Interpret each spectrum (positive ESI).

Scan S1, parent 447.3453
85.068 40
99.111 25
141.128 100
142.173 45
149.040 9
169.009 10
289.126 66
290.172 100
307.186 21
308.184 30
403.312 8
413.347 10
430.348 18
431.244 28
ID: Ion formula probably C28H47O4+. This scan alone may not settle the call. Much of the strong signal is not assigned to this ion. Elutes at 17.0 min.

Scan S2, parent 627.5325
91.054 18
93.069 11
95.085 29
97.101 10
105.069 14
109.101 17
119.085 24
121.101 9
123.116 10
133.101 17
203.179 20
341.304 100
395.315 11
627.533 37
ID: Ion formula probably C41H71O4+. Elutes at 17.2 min.
Assigned peaks: 627.533 precursor; 395.315 C24H43O4+; 341.304 C21H41O3+; 203.179 C15H23+; 133.101 C10H13+; 123.116 C9H15+; 121.101 C9H13+; 119.085 C9H11+; 109.101 C8H13+; 105.069 C8H9+; 97.101 C7H13+; 95.085 C7H11+; 93.069 C7H9+; 91.054 C7H7+

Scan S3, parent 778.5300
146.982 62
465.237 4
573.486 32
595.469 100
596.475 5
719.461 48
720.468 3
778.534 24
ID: Ion formula probably C42H78NNaO8P+. Class: Glycerophospholipids. Confidence 0.51. Elutes at 17.1 min.
Assigned peaks: 778.534 precursor; 719.461 C39H69NaO8P+ (C3H9N lost); 573.486 C37H65O4+; 146.982 C2H5NaO4P+

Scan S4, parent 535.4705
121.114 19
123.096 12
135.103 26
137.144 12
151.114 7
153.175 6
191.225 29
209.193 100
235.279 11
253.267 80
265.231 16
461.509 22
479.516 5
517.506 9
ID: The ion is C34H63O4+. This scan alone may not settle the call. Elutes at 18.1 min.

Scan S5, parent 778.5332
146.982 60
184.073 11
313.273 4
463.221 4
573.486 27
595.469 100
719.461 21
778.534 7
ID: Ion formula probably C42H78NNaO8P+. Class: Glycerophospholipids. Confidence 0.51. Elutes at 18.0 min.
Assigned peaks: 778.534 precursor; 719.461 C39H69NaO8P+ (C3H9N lost); 573.486 C37H65O4+; 463.221 C23H37NaO6P+; 313.273 C19H37O3+; 146.982 C2H5NaO4P+

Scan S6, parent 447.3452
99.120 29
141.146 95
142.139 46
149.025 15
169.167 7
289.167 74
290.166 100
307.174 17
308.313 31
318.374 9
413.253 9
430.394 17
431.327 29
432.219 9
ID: Ion formula probably C28H47O4+. Much of the strong signal is not assigned to this ion. Elutes at 16.7 min.

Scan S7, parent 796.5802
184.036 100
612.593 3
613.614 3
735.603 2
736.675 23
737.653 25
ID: Ion C45H83NO8P+, likely [M+H]+ of C45H82NO8P; structure open. Class: Glycerophospholipids. Confidence 0.83. Elutes at 19.7 min.
Assigned peaks: 184.036 C4H11NO5P+

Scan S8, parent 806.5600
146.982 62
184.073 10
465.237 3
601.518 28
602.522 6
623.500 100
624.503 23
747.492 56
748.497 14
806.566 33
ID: Ion formula probably C44H82NNaO8P+. Class: Glycerophospholipids. Confidence 0.74. Elutes at 19.2 min.
Assigned peaks: 806.566 precursor; 747.492 C41H73NaO8P+ (C3H9N lost); 601.518 C39H69O4+; 146.982 C2H5NaO4P+

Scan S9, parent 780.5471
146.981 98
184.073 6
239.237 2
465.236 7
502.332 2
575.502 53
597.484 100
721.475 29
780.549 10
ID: Ion C42H80NNaO8P+, likely [M+Na]+ of C42H80NO8P; structure open. Class: Glycerophospholipids. Confidence 0.83. Elutes at 19.2 min.
Assigned peaks: 780.549 precursor; 721.475 C39H71NaO8P+ (C3H9N lost); 575.502 C37H67O4+; 465.236 C23H39NaO6P+; 146.981 C2H5NaO4P+

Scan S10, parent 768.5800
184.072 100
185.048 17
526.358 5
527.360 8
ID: Ion formula probably C44H81NO7P+. The selected precursor is its M+2 isotope peak. Confidence 0.52. Elutes at 19.7 min.

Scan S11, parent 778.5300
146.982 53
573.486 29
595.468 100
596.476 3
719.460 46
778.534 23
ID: Ion formula probably C42H78NNaO8P+. Class: Glycerophospholipids. Confidence 0.51. Elutes at 17.5 min.
Assigned peaks: 778.534 precursor; 719.460 C39H69NaO8P+ (C3H9N lost); 573.486 C37H65O4+; 146.982 C2H5NaO4P+

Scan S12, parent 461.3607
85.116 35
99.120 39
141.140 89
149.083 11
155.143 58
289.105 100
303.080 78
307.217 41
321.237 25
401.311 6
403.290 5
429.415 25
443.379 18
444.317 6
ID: Ion formula probably C29H49O4+. This scan alone may not settle the call. Much of the strong signal is not assigned to this ion. Elutes at 16.6 min.

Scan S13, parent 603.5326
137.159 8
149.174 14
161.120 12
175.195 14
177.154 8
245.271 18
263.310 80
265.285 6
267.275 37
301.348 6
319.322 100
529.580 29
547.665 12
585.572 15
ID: The ion is C39H71O4+. This scan alone may not settle the call. Elutes at 17.4 min.

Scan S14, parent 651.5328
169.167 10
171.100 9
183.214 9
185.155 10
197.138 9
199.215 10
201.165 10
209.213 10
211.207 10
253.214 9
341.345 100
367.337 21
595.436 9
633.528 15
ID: The ion is C43H71O4+. This scan alone may not settle the call. Elutes at 16.7 min.

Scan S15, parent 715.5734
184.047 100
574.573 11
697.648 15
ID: The ion is C40H80N2O6P+. This scan alone may not settle the call. Elutes at 17.6 min.

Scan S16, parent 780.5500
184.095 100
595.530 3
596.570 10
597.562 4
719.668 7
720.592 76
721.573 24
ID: Likely the lipid PC 36:5 (C44H78NO8P, [M+H]+). Much of the strong signal is not assigned to this ion. Elutes at 17.6 min.

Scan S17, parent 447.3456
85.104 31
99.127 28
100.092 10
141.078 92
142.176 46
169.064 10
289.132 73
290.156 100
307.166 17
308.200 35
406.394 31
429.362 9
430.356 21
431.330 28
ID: Ion formula probably C28H47O4+. This scan alone may not settle the call. Much of the strong signal is not assigned to this ion. Elutes at 17.5 min.

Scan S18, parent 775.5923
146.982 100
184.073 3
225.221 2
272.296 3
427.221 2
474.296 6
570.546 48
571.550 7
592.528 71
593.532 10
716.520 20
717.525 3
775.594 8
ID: Ion formula probably C42H84N2O8P+. Class: Glycerophospholipids. This scan alone may not settle the call. Confidence 0.80. Elutes at 19.4 min.
Assigned peaks: 775.594 precursor; 716.520 C39H75NO8P+ (C3H9N lost); 592.528 C37H70NO4+; 474.296 C24H45NO6P+

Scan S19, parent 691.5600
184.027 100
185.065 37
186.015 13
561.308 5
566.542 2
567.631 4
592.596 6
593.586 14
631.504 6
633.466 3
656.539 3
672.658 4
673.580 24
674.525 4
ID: Precursor loses H3PO4 to 593.586. Formula candidates: C39H80O7P+ (54% of fragment height). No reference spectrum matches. Elutes at 17.4 min.

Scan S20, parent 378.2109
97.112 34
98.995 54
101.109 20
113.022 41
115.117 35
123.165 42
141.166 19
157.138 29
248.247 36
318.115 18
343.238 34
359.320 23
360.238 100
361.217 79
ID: Ion formula probably C17H32NO8+. This scan alone may not settle the call. Elutes at 17.5 min.

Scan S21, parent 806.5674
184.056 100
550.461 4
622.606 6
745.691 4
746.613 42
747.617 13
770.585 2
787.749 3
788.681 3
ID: Ion formula probably C46H81NO8P+. This scan alone may not settle the call. Elutes at 18.6 min.

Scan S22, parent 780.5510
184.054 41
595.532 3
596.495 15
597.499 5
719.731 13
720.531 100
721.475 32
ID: Likely the lipid PC 36:5 (C44H78NO8P, [M+H]+). Confidence 0.81. Elutes at 17.1 min.
Assigned peaks: 720.531 C42H75NO6P+ (C2H4O2 lost)

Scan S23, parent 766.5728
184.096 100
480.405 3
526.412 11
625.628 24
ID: A weak lead: PC 36:3, C44H82NO8P, [M+H-H2O]+. This scan alone may not settle the call. Confidence 0.66. Elutes at 19.7 min.
Assigned peaks: 184.096 C9H14NO3+

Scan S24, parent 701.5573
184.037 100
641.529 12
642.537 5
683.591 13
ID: Likely the lipid SM 34:2;O2 (C39H77N2O6P, [M+H]+). This scan alone may not settle the call. Confidence 0.82. Elutes at 16.8 min.
Assigned peaks: 184.037 C4H11NO5P+

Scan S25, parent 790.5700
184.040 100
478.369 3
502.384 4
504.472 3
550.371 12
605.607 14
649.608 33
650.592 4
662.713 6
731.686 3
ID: Ion formula probably C46H81NO7P+. This scan alone may not settle the call. Elutes at 19.3 min.

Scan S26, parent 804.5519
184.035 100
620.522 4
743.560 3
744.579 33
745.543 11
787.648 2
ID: Ion formula probably C46H79NO8P+. This scan alone may not settle the call. Elutes at 17.2 min.

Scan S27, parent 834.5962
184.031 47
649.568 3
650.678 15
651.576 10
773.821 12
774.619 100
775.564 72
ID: Ion formula probably C48H85NO8P+. This scan alone may not settle the call. Confidence 0.78. Elutes at 19.9 min.
Assigned peaks: 775.564 C46H80O7P+ (C2H5NO lost)

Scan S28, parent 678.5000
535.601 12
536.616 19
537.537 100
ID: Reads as inorganic or metal-containing ion. Confidence 0.80. Elutes at 18.1 min.

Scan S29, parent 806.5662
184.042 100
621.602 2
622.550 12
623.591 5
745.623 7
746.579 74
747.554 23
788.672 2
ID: Ion formula probably C46H81NO8P+. Elutes at 18.0 min.

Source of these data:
Organism or sample type: Homo sapiens
MS platform: LTQ Velos ETD
Clinical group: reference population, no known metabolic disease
Method: LC-MS/MS lipidomics positive mode
Material: blood plasma
Study: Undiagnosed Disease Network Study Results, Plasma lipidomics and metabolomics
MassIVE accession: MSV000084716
